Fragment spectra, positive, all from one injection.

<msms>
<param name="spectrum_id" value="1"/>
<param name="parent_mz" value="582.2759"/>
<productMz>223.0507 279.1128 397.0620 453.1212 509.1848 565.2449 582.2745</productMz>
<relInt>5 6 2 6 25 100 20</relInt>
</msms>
Ion formula probably C29H46NO7P2+. RT = 3.5 min.
Assigned peaks: 453.1212 C21H27O7P2+; 509.1848 C25H35O7P2+ (C4H11N lost); 565.2449 C29H43O7P2+ (NH3 lost); 582.2745 C29H46NO7P2+ (precursor)

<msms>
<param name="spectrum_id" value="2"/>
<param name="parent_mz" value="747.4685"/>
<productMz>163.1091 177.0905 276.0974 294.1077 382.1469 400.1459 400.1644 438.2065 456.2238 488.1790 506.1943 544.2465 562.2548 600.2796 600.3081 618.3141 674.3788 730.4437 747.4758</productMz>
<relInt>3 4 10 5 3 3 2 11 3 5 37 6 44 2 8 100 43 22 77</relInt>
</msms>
Formula candidates: C43H63N4O7+ (93% of fragment height). Neutral losses: NH3 to 730.4437. RT = 3.5 min

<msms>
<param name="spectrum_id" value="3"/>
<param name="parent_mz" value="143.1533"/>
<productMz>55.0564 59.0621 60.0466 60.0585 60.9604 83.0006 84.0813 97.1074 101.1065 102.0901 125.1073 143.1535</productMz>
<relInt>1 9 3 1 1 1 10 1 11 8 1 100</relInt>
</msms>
Likely formula C8H18N2 ([M+H]+, ion C8H19N2+). RT = 3.5 min

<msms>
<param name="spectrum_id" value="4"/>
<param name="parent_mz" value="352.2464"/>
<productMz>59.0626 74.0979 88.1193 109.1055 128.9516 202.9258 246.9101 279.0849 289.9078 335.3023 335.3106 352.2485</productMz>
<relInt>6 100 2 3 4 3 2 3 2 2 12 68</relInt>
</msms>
Ion formula probably C20H34NO4+. This scan alone may not settle the call. RT = 3.5 min

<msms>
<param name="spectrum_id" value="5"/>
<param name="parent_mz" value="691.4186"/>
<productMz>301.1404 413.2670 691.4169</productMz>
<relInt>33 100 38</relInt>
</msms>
Ion formula probably C40H60NaO8+. This scan alone may not settle the call. RT = 3.5 min.
Assigned peaks: 301.1404 C16H22NaO4+; 691.4169 C40H60NaO8+ (precursor)

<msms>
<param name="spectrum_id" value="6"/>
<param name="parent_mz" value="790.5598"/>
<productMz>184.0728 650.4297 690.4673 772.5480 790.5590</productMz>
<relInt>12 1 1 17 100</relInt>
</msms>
Ion formula probably C42H81NO10P+. Class: Glycerophospholipids. RT = 3.6 min.
Assigned peaks: 184.0728 C5H15NO4P+; 690.4673 C36H69NO9P+; 772.5480 C42H79NO9P+ (H2O lost); 790.5590 C42H81NO10P+ (precursor)

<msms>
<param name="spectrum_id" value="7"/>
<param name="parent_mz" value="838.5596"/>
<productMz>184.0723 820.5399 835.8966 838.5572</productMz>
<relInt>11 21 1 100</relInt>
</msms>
Ion formula probably C46H81NO10P+. This scan alone may not settle the call. RT = 3.6 min

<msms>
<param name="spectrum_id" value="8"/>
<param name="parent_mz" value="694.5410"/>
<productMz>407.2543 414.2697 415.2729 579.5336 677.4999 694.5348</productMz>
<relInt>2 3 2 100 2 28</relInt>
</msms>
The ion is C37H77NO8P+. RT = 3.7 min

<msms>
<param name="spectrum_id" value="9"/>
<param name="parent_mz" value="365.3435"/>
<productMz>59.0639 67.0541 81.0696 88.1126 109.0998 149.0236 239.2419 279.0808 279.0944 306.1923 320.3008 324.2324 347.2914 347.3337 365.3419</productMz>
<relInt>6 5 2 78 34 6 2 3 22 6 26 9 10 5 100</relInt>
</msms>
Ion formula probably C24H45O2+. This scan alone may not settle the call. RT = 3.7 min

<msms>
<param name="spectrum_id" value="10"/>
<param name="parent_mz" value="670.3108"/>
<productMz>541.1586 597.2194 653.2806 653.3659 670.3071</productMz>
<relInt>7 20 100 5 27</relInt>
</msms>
Formula candidates: C38H44N3O8+ (89% of fragment height); C32H48NO14+ (89% of fragment height); C50H40NO+ (89% of fragment height). RT = 3.7 min

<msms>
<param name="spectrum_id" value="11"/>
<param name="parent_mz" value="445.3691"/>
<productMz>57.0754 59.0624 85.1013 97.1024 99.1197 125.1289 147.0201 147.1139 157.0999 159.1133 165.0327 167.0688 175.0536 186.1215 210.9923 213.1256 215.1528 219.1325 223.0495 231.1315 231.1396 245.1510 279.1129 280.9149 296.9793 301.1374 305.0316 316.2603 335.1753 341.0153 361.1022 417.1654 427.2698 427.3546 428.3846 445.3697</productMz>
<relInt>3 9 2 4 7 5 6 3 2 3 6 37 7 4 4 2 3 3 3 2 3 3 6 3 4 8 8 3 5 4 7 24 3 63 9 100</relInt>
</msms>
Ion formula probably C29H49O3+. RT = 3.8 min

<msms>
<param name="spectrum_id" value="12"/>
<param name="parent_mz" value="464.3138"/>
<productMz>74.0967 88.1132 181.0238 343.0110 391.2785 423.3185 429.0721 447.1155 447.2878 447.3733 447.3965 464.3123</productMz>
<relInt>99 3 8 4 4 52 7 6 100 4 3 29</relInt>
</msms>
Neutral losses: NH3 to 447.2878. Small ions: 74.0967 C4H12N+. RT = 3.8 min

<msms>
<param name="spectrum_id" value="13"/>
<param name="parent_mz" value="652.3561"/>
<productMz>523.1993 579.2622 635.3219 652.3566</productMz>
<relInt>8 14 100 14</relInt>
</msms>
Ion formula probably C34H56NO7P2+. RT = 3.8 min.
Assigned peaks: 523.1993 C26H37O7P2+; 579.2622 C30H45O7P2+ (C4H11N lost); 635.3219 C34H53O7P2+ (NH3 lost); 652.3566 C34H56NO7P2+ (precursor)

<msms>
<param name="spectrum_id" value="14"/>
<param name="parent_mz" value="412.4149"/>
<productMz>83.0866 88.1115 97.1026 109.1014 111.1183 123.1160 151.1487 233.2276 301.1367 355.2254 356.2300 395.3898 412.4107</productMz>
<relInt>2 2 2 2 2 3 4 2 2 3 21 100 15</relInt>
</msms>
Likely formula C26H50O2 ([M+NH4]+, ion C26H54NO2+). Class: Fatty Acyls. RT = 3.8 min.
Assigned peaks: 395.3898 C26H51O2+ (NH3 lost); 412.4107 C26H54NO2+ (precursor)

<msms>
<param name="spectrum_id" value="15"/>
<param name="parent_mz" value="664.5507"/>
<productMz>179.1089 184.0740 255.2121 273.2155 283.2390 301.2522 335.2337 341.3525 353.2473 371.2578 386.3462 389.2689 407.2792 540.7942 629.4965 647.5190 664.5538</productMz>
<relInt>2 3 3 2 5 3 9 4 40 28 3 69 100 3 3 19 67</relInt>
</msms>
Ion formula probably C40H74NO6+. RT = 3.9 min.
Assigned peaks: 353.2473 C24H33O2+; 407.2792 C24H39O5+; 664.5538 C40H74NO6+ (precursor)

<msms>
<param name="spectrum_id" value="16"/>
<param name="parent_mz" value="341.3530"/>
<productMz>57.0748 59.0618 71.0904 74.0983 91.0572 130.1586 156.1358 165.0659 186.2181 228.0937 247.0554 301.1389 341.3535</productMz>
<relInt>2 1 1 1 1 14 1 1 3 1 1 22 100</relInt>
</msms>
The ion is C21H45N2O+. This scan alone may not settle the call. RT = 3.9 min

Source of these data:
Organism: Mus musculus
Sample: treatment: high-fat diet; strain: C57BL/6; material: plasma; time: 16 weeks of age
Data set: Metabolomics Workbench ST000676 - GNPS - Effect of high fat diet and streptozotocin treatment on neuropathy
